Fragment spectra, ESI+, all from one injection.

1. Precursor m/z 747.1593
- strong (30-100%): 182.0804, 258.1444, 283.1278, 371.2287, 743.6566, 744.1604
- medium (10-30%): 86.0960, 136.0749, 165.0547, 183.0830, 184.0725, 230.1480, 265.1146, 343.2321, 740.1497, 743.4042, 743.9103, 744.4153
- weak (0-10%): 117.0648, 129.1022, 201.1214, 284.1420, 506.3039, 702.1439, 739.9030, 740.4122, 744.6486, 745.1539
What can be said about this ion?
Fragments with one fitting formula: 129.1022 C6H13N2O+, 86.0960 C5H12N+. No formula scored well. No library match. RT 333 s.

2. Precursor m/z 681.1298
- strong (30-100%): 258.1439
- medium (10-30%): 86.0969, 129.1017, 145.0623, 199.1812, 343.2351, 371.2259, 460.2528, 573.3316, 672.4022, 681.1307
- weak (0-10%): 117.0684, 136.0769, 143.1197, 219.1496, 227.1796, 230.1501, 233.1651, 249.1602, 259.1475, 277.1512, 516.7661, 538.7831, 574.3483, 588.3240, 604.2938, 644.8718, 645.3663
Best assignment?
Fragments with one fitting formula: 129.1017 C6H13N2O+, 86.0969 C5H12N+. Possible markers: 86.0969 (leucine or isoleucine immonium). No formula scored well. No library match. RT 319 s.

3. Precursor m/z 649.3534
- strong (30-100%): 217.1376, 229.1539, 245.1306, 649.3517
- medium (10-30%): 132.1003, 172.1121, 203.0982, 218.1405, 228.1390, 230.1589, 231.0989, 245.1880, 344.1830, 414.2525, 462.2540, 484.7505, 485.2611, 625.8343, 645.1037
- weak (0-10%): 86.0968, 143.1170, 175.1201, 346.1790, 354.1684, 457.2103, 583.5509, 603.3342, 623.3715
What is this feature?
Fragments with one fitting formula: 172.1121 C12H14N+, 86.0968 C5H12N+. No formula scored well. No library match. RT 318 s.

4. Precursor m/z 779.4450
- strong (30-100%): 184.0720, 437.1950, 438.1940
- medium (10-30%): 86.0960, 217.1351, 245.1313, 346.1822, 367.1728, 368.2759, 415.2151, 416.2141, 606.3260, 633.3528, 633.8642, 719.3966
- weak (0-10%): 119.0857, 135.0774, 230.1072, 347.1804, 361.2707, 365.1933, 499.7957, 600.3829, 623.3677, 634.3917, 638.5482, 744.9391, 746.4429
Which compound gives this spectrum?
Fragments with one fitting formula: 119.0857 C9H11+, 86.0960 C5H12N+. No formula scored well. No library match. RT 366 s.

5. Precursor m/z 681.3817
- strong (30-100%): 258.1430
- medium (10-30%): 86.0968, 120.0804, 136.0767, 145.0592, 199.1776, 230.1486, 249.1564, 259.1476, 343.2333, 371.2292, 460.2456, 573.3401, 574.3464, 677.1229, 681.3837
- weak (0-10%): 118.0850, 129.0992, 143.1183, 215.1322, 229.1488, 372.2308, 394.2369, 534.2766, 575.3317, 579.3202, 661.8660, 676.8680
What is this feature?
Fragments with one fitting formula: 120.0804 C8H10N+, 86.0968 C5H12N+. Possible markers: 86.0968 (leucine or isoleucine immonium). No formula scored well. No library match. RT 318 s.

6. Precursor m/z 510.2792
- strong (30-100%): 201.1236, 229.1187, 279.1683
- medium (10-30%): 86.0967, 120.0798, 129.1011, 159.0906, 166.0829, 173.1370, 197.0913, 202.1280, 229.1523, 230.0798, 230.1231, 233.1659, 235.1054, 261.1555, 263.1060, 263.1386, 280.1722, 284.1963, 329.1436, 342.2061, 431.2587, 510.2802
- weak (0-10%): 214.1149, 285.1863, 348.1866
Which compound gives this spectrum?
Tentative composition C25H40N3O8+. (p = 0.55). RT 256 s.
Fragment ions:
510.2802: C25H40N3O8+ (precursor)
342.2061: C21H28NO3+ (C4H12N2O5 lost)
284.1963: C14H26N3O3+
263.1386: C14H19N2O3+
263.1060: C18H15O2+
230.0798: C13H12NO3+
229.1187: C10H17N2O4+
201.1236: C9H17N2O3+
197.0913: C9H13N2O3+
159.0906: C10H11N2+
129.1011: C6H13N2O+
120.0798: C8H10N+
86.0967: C5H12N+

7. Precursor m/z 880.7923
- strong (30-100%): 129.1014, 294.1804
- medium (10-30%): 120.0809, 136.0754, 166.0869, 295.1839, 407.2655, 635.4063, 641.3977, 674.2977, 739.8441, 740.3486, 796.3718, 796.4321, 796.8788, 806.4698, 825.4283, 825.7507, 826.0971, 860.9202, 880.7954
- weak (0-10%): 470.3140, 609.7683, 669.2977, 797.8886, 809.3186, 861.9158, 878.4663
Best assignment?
Fragments with one fitting formula: 136.0754 C8H10NO+, 120.0809 C8H10N+. No formula scored well. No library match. RT 339 s.

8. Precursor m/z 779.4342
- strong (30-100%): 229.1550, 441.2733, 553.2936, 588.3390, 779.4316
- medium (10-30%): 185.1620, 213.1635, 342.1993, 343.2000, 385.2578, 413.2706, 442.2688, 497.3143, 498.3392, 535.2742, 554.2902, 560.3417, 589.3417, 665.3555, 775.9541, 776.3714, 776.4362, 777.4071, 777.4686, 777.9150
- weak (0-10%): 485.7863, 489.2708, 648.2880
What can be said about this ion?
Tentative composition C37H60N7O11+. What was isolated is the M+1 isotope of that ion. (p = 0.58). RT 257 s.

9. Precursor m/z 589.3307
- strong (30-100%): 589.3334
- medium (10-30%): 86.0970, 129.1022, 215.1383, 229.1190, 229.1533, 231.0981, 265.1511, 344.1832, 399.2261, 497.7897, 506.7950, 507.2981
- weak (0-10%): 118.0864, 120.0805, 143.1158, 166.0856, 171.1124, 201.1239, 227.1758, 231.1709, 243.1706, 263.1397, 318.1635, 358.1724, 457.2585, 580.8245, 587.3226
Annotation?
Fragments with one fitting formula: 171.1124 C8H15N2O2+, 129.1022 C6H13N2O+, 120.0805 C8H10N+, 118.0864 C5H12NO2+. Possible markers: 120.0805 (phenylalanine immonium). No formula scored well. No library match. RT 219 s.

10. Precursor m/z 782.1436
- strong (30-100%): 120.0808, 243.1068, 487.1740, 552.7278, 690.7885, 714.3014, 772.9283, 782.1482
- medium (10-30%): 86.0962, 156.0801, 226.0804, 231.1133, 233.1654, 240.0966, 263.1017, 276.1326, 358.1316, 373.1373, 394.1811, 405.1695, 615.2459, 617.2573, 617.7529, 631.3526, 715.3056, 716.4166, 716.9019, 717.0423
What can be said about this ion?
Fragments with one fitting formula: 156.0801 C11H10N+, 120.0808 C8H10N+, 86.0962 C5H12N+. Possible markers: 120.0808 (phenylalanine immonium), 86.0962 (leucine or isoleucine immonium). No formula scored well. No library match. RT 301 s.

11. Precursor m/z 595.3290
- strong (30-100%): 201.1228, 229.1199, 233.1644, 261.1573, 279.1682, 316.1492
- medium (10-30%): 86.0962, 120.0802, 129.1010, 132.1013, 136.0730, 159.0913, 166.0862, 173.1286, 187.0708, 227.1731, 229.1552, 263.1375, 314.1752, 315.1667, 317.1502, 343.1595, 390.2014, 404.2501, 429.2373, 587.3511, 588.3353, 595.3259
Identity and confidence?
Fragments with one fitting formula: 173.1286 C8H17N2O2+, 166.0862 C9H12NO2+, 159.0913 C10H11N2+, 132.1013 C6H14NO2+, 120.0802 C8H10N+, 86.0962 C5H12N+. Possible markers: 159.0913 (tryptophan immonium), 120.0802 (phenylalanine immonium), 86.0962 (leucine or isoleucine immonium). No formula scored well. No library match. RT 256 s.

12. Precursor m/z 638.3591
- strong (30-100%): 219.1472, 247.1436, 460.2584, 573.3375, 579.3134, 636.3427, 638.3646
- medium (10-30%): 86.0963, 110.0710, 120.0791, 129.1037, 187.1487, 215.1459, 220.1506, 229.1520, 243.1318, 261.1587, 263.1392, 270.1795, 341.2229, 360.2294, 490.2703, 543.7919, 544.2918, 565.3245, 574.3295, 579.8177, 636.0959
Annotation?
Fragments with one fitting formula: 110.0710 C5H8N3+, 86.0963 C5H12N+. Possible markers: 86.0963 (leucine or isoleucine immonium). No formula scored well. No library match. RT 260 s.

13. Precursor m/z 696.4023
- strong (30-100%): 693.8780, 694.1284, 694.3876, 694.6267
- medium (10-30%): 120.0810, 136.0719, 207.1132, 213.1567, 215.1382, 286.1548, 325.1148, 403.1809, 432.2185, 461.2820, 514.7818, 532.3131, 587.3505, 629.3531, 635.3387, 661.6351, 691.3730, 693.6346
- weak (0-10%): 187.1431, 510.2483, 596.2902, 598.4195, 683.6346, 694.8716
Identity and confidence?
Fragments with one fitting formula: 120.0810 C8H10N+. Possible markers: 120.0810 (phenylalanine immonium). No formula scored well. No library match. RT 331 s.

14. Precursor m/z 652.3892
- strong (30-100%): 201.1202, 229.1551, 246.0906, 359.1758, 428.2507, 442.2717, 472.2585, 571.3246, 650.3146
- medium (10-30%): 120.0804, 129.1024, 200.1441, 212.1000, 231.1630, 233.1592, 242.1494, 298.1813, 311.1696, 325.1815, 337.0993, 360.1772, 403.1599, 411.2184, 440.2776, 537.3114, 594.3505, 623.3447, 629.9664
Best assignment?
Fragments with one fitting formula: 129.1024 C6H13N2O+, 120.0804 C8H10N+. Possible markers: 120.0804 (phenylalanine immonium). No formula scored well. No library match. RT 285 s.

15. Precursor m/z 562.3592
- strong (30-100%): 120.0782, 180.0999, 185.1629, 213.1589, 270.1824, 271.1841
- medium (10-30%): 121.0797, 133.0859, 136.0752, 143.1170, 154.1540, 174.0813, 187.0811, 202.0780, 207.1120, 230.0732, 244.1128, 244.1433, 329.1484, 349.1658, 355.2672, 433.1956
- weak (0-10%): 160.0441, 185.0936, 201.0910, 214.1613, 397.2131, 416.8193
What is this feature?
Fragments with one fitting formula: 136.0752 C8H10NO+, 133.0859 C6H13O3+. Possible markers: 136.0752 (tyrosine immonium). No formula scored well. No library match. RT 282 s.

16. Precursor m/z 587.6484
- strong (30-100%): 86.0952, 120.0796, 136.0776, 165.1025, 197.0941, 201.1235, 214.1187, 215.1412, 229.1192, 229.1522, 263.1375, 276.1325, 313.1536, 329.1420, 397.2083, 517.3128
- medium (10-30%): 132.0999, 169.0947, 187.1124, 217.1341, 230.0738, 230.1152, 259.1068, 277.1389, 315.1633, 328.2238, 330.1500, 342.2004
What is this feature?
Fragments with one fitting formula: 165.1025 C9H13N2O+. No formula scored well. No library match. RT 266 s.

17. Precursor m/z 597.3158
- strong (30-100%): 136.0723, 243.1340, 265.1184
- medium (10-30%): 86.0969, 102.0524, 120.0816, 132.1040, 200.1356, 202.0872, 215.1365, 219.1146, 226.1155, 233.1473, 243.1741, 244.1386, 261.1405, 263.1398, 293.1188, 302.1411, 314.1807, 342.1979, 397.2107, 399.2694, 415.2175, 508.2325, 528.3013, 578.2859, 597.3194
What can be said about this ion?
Tentative composition C33H45N2O8+. (p = 0.76). RT 279 s.
Fragment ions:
597.3194: C33H45N2O8+ (precursor)
508.2325: C29H34NO7+ (C4H11NO lost)
415.2175: C20H33NO8+•
397.2107: C23H29N2O4+
314.1807: C12H28NO8+
302.1411: C20H18N2O+•
293.1188: C22H15N+•
265.1184: C13H17N2O4+
243.1741: C17H23O+
243.1340: C11H19N2O4+
86.0969: C5H12N+

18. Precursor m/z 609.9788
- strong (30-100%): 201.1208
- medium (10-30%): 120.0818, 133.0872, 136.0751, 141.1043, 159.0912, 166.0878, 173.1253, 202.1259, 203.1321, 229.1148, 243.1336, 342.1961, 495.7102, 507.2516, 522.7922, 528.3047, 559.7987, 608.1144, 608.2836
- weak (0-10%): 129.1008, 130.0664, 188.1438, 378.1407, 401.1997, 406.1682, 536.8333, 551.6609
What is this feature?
Fragments with one fitting formula: 159.0912 C10H11N2+, 136.0751 C8H10NO+. Possible markers: 136.0751 (tyrosine immonium). No formula scored well. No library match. RT 284 s.

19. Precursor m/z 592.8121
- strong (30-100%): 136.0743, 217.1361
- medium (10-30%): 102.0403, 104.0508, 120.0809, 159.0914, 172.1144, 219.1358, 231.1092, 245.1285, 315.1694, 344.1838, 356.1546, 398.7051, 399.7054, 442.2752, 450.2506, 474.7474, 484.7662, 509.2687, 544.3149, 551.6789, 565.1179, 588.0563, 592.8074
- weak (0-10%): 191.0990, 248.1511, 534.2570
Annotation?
Fragments with one fitting formula: 159.0914 C10H11N2+, 120.0809 C8H10N+. Possible markers: 120.0809 (phenylalanine immonium). No formula scored well. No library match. RT 299 s.

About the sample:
Species: Homo sapiens
MS platform: maXis
This injection: extract: ethyl acetate and methanol; material: sputum; clinical group: cystic fibrosis; method: Bruker maXis Impact II, C18 reversed-phase LC-MS/MS
Dataset: Longitudinal CF Sputum Samples
Tags: Cystic Fibrosis
